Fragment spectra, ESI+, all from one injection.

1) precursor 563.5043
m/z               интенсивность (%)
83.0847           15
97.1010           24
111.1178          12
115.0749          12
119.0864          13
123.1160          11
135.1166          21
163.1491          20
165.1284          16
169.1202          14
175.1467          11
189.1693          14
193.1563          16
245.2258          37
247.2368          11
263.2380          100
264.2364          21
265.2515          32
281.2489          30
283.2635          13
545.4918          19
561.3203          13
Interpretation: Best ion formula, uncertain: C36H67O4+. This scan alone may not settle the call. (p = 0.90). Observed at 10.1 min.
Peaks: 545.4918 = C36H65O3+ loss of H2O | 283.2635 = C18H35O2+ | 281.2489 = C18H33O2+ | 263.2380 = C18H31O+ | 245.2258 = C18H29+ | 165.1284 = C11H17O+ | 163.1491 = C12H19+ | 135.1166 = C10H15+ | 119.0864 = C9H11+ | 115.0749 = C6H11O2+ | 111.1178 = C8H15+ | 97.1010 = C7H13+ | 83.0847 = C6H11+

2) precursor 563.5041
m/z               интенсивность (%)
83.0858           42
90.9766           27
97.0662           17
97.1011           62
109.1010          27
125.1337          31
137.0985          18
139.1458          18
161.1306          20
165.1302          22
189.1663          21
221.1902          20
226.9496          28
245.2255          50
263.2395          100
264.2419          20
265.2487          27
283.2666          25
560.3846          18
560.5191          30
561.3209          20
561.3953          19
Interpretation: Ion formula C36H67O4+; adduct and structure open. Observed at 10.1 min.

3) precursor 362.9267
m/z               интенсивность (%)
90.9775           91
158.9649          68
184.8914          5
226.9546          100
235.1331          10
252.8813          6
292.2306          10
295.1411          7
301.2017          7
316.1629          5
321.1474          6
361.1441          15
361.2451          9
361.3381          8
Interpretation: Likely inorganic or metal-containing ion. (p = 0.80). Observed at 10.1 min.

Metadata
Organism or sample type: Homo sapiens
Acquired on: impact
Time: day 18
Extract: ethanol-water (9:1)
Method: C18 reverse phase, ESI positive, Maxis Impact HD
Material: feces
Clinical group: healthy
Data set: Malawi Legume Study
MassIVE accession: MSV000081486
